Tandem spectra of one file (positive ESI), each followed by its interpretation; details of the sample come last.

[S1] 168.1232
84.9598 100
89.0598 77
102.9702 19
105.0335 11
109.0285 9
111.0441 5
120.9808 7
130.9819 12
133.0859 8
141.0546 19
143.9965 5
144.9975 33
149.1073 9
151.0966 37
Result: Ion formula C6H18NO4+; adduct and structure open. Much of the strong signal is not assigned to this ion. Eluted at 0.4 min.

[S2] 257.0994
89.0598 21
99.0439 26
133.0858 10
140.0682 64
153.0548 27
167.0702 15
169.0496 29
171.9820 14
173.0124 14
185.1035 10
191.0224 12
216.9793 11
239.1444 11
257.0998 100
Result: Tentative composition C10H18NaO6+. This ion alone may not settle the call. Eluted at 0.5 min.

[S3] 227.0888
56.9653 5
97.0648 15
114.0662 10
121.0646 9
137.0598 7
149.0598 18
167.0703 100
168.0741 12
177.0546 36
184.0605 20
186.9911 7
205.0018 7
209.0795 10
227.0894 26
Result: Tentative composition C9H16NaO5+. This ion alone may not settle the call. Eluted at 0.4 min.
Assigned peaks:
- 97.0648: C6H9O+
- 121.0646: C8H9O+
- 137.0598: C8H9O2+ (loss of CH7NaO3)
- 149.0598: C9H9O2+ (loss of H7NaO3)
- 167.0703: C9H11O3+ (loss of H5NaO2)
- 209.0795: C9H14NaO4+ (loss of H2O)
- 227.0894: C9H16NaO5+ precursor

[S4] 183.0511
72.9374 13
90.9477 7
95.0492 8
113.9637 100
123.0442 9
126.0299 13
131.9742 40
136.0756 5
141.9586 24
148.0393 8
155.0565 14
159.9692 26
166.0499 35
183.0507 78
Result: Ion formula C6H7N4O3+; adduct and structure open. A better scan would help confirm this. Much of the strong signal is not assigned to this ion. Eluted at 0.5 min.

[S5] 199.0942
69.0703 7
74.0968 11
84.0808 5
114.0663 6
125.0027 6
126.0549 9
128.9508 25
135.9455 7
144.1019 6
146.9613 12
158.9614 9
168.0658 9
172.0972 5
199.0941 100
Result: By mass alone: 69.0703 C5H9+. Eluted at 0.5 min.

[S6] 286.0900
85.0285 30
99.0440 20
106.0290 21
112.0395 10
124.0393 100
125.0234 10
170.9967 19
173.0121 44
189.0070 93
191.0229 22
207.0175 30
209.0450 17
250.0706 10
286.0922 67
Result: Tentative composition C12H16NO7+. A better scan would help confirm this. Eluted at 0.5 min.
Structure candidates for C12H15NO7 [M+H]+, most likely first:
- 14% Buchananine, O=C(OCC1OC(O)C(O)C(O)C1O)c1cccnc1
- 3% O=CC(O)C(O)C(O)C(O)COC(=O)c1ccncc1
- 3% O=CC(O)C(O)C(O)C(O)COC(=O)c1cccnc1
- 80% other
Assigned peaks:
- 85.0285: C4H5O2+
- 99.0440: C5H7O2+
- 106.0290: C6H4NO+
- 112.0395: C5H6NO2+
- 124.0393: C6H6NO2+
- 125.0234: C6H5O3+
- 207.0175: C9H5NO5+•
- 209.0450: C10H9O5+ (loss of C2H7NO2)
- 250.0706: C12H12NO5+ (loss of 2 H2O)
- 286.0922: C12H16NO7+ precursor

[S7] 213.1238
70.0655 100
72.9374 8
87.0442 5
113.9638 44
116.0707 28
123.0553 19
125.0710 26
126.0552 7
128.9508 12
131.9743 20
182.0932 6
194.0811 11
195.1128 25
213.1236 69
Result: [M+H]+ of C10H16N2O3; a weak lead is Pro-Pro, O=C(O)C1CCCN1C(=O)C1CCCN1 or something close to it. Class: Carboxylic acids and derivatives. Eluted at 0.4 min.
Structure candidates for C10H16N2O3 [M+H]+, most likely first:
- 62% Pro-Pro, O=C(O)C1CCCN1C(=O)C1CCCN1
- 38% other
Assigned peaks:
- 70.0655: C4H8N+
- 87.0442: C4H7O2+
- 116.0707: C5H10NO2+ (loss of C5H7NO)
- 123.0553: C6H7N2O+ (loss of C4H10O2)
- 125.0710: C6H9N2O+ (loss of C4H8O2)
- 126.0552: C6H8NO2+ (loss of C4H9NO)
- 195.1128: C10H15N2O2+ (loss of H2O)
- 213.1236: C10H17N2O3+ precursor

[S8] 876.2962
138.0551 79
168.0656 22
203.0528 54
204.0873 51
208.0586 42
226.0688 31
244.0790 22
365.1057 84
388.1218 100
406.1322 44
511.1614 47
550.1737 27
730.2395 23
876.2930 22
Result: C32H55NNaO25+; most likely C32H55NO25 as [M+Na]+. No structure assigned. Class: Organooxygen compounds. Eluted at 0.3 min.
Structure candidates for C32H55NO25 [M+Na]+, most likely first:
- 7% Lacto-N-fucopentaose V, CC(=O)NC1C(OC2C(O)C(CO)OC(OC(C(O)CO)C(OC3OC(C)C(O)C(O)C3O)C(O)C=O)C2O)OC(CO)C(O)C1OC1OC(CO)C(O)C(O)C1O
- 4% CC(=O)NC1C(OC2C(O)C(CO)OC(OC3C(CO)OC(OC4OC(C)C(O)C(O)C4O)C(O)C3O)C2O)OC(CO)C(O)C1OC1OC(CO)C(O)C(O)C1O
- 4% CC(=O)NC1C(OC2C(O)C(CO)OC(OC3C(CO)OC(O)C(O)C3OC3OC(C)C(O)C(O)C3O)C2O)OC(CO)C(O)C1OC1OC(CO)C(O)C(O)C1O
- 4% Lacto-N-fucopentaose-2, CC(=O)NC1C(OC2C(O)C(CO)OC(OC(C(O)CO)C(O)C(O)C=O)C2O)OC(CO)C(OC2OC(C)C(O)C(O)C2O)C1OC1OC(CO)C(O)C(O)C1O
- 81% other
Assigned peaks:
- 138.0551: C7H8NO2+
- 168.0656: C8H10NO3+
- 203.0528: C6H12NaO6+
- 204.0873: C8H14NO5+
- 208.0586: C8H11NNaO4+
- 226.0688: C8H13NNaO5+
- 244.0790: C8H15NNaO6+
- 511.1614: C18H32NaO15+
- 876.2930: C32H55NNaO25+ precursor

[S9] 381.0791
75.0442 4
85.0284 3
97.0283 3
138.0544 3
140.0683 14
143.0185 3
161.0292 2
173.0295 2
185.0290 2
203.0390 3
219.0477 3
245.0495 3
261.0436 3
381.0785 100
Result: Tentative composition C15H18NaO10+. A better scan would help confirm this. Eluted at 0.3 min.
Assigned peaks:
- 75.0442: C3H7O2+
- 85.0284: C4H5O2+
- 97.0283: C5H5O2+
- 143.0185: C2H7O7+
- 173.0295: C3H9O8+
- 185.0290: C4H9O8+
- 203.0390: C4H11O9+
- 219.0477: C6H12NaO7+
- 245.0495: C6H13O10+
- 381.0785: C15H18NaO10+ precursor

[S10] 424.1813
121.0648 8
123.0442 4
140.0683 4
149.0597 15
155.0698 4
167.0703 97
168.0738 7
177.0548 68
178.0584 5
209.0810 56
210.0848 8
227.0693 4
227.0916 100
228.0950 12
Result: [M+NH4]+ of C17H26O11; a weak lead is COc1cc(C(O)C(CO)OC2OC(CO)C(O)C(O)C2O)cc(OC)c1O or something close to it. Eluted at 0.4 min.
Structure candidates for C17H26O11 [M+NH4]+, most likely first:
- 15% COc1cc(C(O)C(O)CO)cc(OC)c1OC1OC(CO)C(O)C(O)C1O
- 13% COc1cc(C(O)C(CO)OC2OC(CO)C(O)C(O)C2O)cc(OC)c1O
- 12% COc1cc(C(OC2OC(CO)C(O)C(O)C2O)C(O)CO)cc(OC)c1O
- 3% COc1cc(C(O)C(O)COC2OC(CO)C(O)C(O)C2O)cc(OC)c1O
- 57% other
Assigned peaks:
- 121.0648: C8H9O+
- 123.0442: C7H7O2+
- 149.0597: C9H9O2+
- 167.0703: C9H11O3+
- 177.0548: C10H9O3+
- 209.0810: C11H13O4+
- 227.0916: C11H15O5+

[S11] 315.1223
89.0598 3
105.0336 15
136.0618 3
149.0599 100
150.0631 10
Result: Likely Diethylene glycol dibenzoate, O=C(OCCOCCOC(=O)c1ccccc1)c1ccccc1 (C18H18O5, [M+H]+). Eluted at 0.4 min.
Structure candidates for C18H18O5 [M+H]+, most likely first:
- 84% Diethylene glycol dibenzoate, O=C(OCCOCCOC(=O)c1ccccc1)c1ccccc1
- 16% other
Assigned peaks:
- 105.0336: C7H5O+ benzoyl
- 149.0599: C9H9O2+ (*CCOC(=O)c1ccccc1)

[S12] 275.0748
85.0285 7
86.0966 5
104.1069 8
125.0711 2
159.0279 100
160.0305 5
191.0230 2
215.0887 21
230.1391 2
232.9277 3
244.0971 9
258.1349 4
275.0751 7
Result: Tentative composition C11H15O8+. This ion alone may not settle the call. Eluted at 0.5 min.
Assigned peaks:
- 85.0285: C4H5O2+
- 159.0279: C6H7O5+
- 275.0751: C11H15O8+ precursor

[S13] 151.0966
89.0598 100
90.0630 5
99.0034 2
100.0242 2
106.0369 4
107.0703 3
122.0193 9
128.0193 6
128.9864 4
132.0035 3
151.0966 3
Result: C6H15O4+; most likely C6H14O4 as [M+H]+. No structure assigned. A better scan would help confirm this. Eluted at 0.5 min.
Structure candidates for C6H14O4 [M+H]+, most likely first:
- 42% Triethylene glycol, OCCOCCOCCO
- 3% 1-[2-(2-hydroxyethoxy)ethoxy]ethanol, CC(O)OCCOCCO
- 55% other
Assigned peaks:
- 89.0598: C4H9O2+ (loss of C2H6O2)
- 151.0966: C6H15O4+ precursor

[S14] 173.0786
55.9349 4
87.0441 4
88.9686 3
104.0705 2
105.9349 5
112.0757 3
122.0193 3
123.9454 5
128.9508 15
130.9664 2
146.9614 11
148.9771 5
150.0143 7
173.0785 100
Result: Ion formula C6H14NaO4+; adduct and structure open. This ion alone may not settle the call. Eluted at 0.4 min.

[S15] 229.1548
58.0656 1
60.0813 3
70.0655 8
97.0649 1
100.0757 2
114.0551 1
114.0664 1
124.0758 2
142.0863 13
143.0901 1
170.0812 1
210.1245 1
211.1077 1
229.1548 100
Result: Likely Tmap, CC(C(=O)N1CCCC1C(=O)[O-])[N+](C)(C)C (C11H21N2O3, [M]+). Eluted at 0.4 min.
Structure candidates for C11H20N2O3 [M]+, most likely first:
- 70% Tmap, CC(C(=O)N1CCCC1C(=O)[O-])[N+](C)(C)C
- 30% other
Assigned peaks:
- 58.0656: C3H8N+
- 60.0813: C3H10N+ protonated trimethylamine
- 70.0655: C4H8N+ pyrrolinium (proline/pyrrolidine immonium)
- 97.0649: C6H9O+
- 100.0757: C5H10NO+
- 114.0551: C5H8NO2+
- 124.0758: C7H10NO+
- 142.0863: C7H12NO2+ (loss of C4H9NO)
- 170.0812: C8H12NO3+ (loss of C3H9N)
- 229.1548: C11H21N2O3+ precursor

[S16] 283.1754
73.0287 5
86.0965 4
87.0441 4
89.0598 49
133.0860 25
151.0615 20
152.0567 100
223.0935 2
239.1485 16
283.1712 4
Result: Likely Hexaethylene glycol, OCCOCCOCCOCCOCCOCCO (C12H26O7, [M+H]+). Eluted at 0.4 min.

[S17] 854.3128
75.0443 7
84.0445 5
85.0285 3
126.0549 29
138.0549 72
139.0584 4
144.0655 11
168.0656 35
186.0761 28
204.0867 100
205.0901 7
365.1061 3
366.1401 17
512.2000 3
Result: C32H56NO25+; most likely C32H55NO25 as [M+H]+. No structure assigned. Class: Organooxygen compounds. Eluted at 0.3 min.
Structure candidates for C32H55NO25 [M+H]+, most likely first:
- 5% CC(=O)NC1C(OC2C(O)C(CO)OC(OC3C(CO)OC(O)C(O)C3O)C2O)OC(CO)C(OC2OC(C)C(O)C(O)C2O)C1OC1OC(CO)C(O)C(O)C1O
- 5% Glycan LNFP III, CC(=O)NC1C(OC2C(O)C(CO)OC(OC3C(CO)OC(O)C(O)C3O)C2O)OC(CO)C(OC2OC(CO)C(O)C(O)C2O)C1OC1OC(C)C(O)C(O)C1O
- 4% CC(=O)NC1C(OC2C(CO)OC(OC3C(CO)OC(O)C(O)C3O)C(O)C2O)OC(CO)C(OC2OC(CO)C(O)C(O)C2O)C1OC1OC(C)C(O)C(O)C1O
- 4% Lacto-N-fucopentaose-2, CC(=O)NC1C(OC2C(O)C(CO)OC(OC(C(O)CO)C(O)C(O)C=O)C2O)OC(CO)C(OC2OC(C)C(O)C(O)C2O)C1OC1OC(CO)C(O)C(O)C1O
- 82% other
Assigned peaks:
- 75.0443: C3H7O2+
- 84.0445: C4H6NO+
- 126.0549: C6H8NO2+
- 138.0549: C7H8NO2+
- 144.0655: C6H10NO3+
- 168.0656: C8H10NO3+
- 186.0761: C8H12NO4+
- 204.0867: C8H14NO5+
- 366.1401: C14H24NO10+

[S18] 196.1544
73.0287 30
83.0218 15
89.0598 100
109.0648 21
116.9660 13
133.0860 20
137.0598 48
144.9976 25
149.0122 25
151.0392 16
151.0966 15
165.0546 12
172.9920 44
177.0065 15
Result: Tentative composition C8H22NO4+. Eluted at 0.4 min.

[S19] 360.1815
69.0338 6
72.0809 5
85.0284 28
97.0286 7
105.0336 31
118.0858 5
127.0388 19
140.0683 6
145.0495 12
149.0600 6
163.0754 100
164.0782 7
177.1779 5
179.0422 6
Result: [M+NH4]+ of C20H22O5; a weak lead is Di(propylene glycol) dibenzoate, CC(COCC(C)OC(=O)c1ccccc1)OC(=O)c1ccccc1 or something close to it. Class: Benzene and substituted derivatives. A better scan would help confirm this. Eluted at 0.4 min.
Structure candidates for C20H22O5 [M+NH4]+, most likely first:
- 29% Di(propylene glycol) dibenzoate, CC(COCC(C)OC(=O)c1ccccc1)OC(=O)c1ccccc1
- 15% 2-(2-benzoyloxypropoxy)propyl benzoate, CC(COC(=O)c1ccccc1)OCC(C)OC(=O)c1ccccc1
- 8% 2-(1-benzoyloxypropan-2-yloxy)propyl benzoate, CC(COC(=O)c1ccccc1)OC(C)COC(=O)c1ccccc1
- 4% 3-(3-benzoyloxypropoxy)propyl benzoate, O=C(OCCCOCCCOC(=O)c1ccccc1)c1ccccc1
- 44% other
Assigned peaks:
- 69.0338: C4H5O+
- 85.0284: C4H5O2+
- 97.0286: C5H5O2+
- 105.0336: C7H5O+
- 127.0388: C6H7O3+
- 145.0495: C6H9O4+
- 149.0600: C9H9O2+
- 163.0754: C10H11O2+

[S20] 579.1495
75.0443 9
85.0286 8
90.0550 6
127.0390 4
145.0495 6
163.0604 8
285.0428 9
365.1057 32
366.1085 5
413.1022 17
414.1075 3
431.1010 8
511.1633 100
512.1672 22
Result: By mass alone: 90.0550 C3H8NO2+, 85.0286 C4H5O2+, 75.0443 C3H7O2+. Eluted at 0.3 min.

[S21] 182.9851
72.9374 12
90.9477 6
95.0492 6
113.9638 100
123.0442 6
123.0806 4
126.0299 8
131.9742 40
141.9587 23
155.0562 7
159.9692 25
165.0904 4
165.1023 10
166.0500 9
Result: Reads as inorganic or metal-containing ion. Eluted at 0.5 min.

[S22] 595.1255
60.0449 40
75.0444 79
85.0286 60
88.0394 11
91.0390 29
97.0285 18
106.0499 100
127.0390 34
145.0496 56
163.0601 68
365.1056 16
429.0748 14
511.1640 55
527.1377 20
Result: By mass alone: 106.0499 C3H8NO3+, 91.0390 C3H7O3+, 88.0394 C3H6NO2+, 85.0286 C4H5O2+, 75.0444 C3H7O2+, 60.0449 C2H6NO+. Eluted at 0.3 min.

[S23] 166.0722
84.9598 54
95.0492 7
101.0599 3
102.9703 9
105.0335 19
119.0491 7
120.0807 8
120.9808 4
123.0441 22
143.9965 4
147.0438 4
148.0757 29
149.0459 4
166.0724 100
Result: Tentative composition C6H8N5O+. This spectrum alone may not be enough to confirm it. Eluted at 0.4 min.

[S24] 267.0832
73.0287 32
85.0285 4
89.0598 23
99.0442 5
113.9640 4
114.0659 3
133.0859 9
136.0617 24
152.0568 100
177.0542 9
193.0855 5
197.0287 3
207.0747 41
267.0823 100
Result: Tentative composition C11H16NaO6+. A better scan would help confirm this. Eluted at 0.5 min.

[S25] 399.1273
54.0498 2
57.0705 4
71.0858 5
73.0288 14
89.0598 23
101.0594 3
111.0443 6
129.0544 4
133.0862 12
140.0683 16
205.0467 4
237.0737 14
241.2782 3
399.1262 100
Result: Tentative composition C16H24NaO10+. Eluted at 0.4 min.
Assigned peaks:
- 57.0705: C4H9+
- 71.0858: C5H11+
- 73.0288: C3H5O2+
- 89.0598: C4H9O2+
- 101.0594: C5H9O2+
- 111.0443: C6H7O2+
- 129.0544: C6H9O3+
- 133.0862: C6H13O3+
- 205.0467: C9H10NaO4+
- 237.0737: C10H14NaO5+
- 399.1262: C16H24NaO10+ precursor

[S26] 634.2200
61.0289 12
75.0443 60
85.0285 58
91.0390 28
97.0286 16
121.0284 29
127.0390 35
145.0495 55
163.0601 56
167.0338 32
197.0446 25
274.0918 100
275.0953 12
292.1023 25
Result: C23H40NO19+; most likely C23H39NO19 as [M+H]+. No structure assigned. Eluted at 0.3 min.
Structure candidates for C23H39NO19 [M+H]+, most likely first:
- 30% Glycan 3'-Sialyllactose, CC(=O)NC1C(O)CC(OC2C(O)C(CO)OC(OC3C(CO)OC(O)C(O)C3O)C2O)(C(=O)O)OC1C(O)C(O)CO
- 15% Glycan 6'-Sialyllactose, CC(=O)NC1C(O)CC(OCC2OC(OC3C(CO)OC(O)C(O)C3O)C(O)C(O)C2O)(C(=O)O)OC1C(O)C(O)CO
- 9% 3'-Sialyllactose, CC(=O)NC1C(O)CC(OC2C(O)C(CO)OC(OC(C(O)CO)C(O)C(O)C=O)C2O)(C(=O)O)OC1C(O)C(O)CO
- 6% CC(=O)NC1C(O)CC(OCC2OC(OC(C(O)CO)C(O)C(O)C=O)C(O)C(O)C2O)(C(=O)O)OC1C(O)C(O)CO
- 4% CC(=O)NC1C(O)CC(OC2C(O)C(CO)OC(OC3C(O)C(O)OC(CO)C3O)C2O)(C(=O)O)OC1C(O)C(O)CO
- 36% other
Assigned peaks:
- 61.0289: C2H5O2+
- 75.0443: C3H7O2+
- 85.0285: C4H5O2+
- 91.0390: C3H7O3+
- 97.0286: C5H5O2+
- 121.0284: C7H5O2+
- 127.0390: C6H7O3+
- 145.0495: C6H9O4+
- 163.0601: C6H11O5+
- 167.0338: C8H7O4+
- 197.0446: C9H9O5+
- 274.0918: C11H16NO7+
- 292.1023: C11H18NO8+

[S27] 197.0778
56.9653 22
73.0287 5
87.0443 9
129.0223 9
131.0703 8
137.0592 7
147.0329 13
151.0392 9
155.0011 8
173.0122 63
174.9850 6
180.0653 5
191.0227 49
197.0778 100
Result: Tentative composition C8H14NaO4+. A better scan would help confirm this. Much of the strong signal is not assigned to this ion. Eluted at 0.5 min.

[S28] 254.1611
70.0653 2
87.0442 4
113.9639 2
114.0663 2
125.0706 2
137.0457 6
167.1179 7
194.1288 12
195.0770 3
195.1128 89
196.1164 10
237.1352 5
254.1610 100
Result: [M+H]+ of C11H19N5O2; a weak lead is Verpacamide A, NC(N)=NCCCC1NC(=O)C2CCCN2C1=O or something close to it. Class: Carboxylic acids and derivatives. Eluted at 0.4 min.
Structure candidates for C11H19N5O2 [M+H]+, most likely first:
- 59% Verpacamide A, NC(N)=NCCCC1NC(=O)C2CCCN2C1=O
- 41% other
Assigned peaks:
- 87.0442: C4H7O2+
- 137.0457: C5H5N4O+
- 167.1179: C9H15N2O+ (loss of C2H5N3O)
- 194.1288: C10H16N3O+ (loss of CH4N2O)
- 195.1128: C10H15N2O2+ (loss of CH5N3)
- 237.1352: C11H17N4O2+ (loss of NH3)
- 254.1610: C11H20N5O2+ precursor

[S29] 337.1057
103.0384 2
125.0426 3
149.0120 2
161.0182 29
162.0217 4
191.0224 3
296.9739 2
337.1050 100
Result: Tentative composition C18H18NaO5+. A better scan would help confirm this. Eluted at 0.5 min.

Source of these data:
Sample origin: Homo sapiens
Mass spectrometer: Q Exactive
Sample metadata: extract: ethanol-water (9:1); material: feces; method: C18 reverse phase, positive ESI, Q Exactive; time: day 5
MassIVE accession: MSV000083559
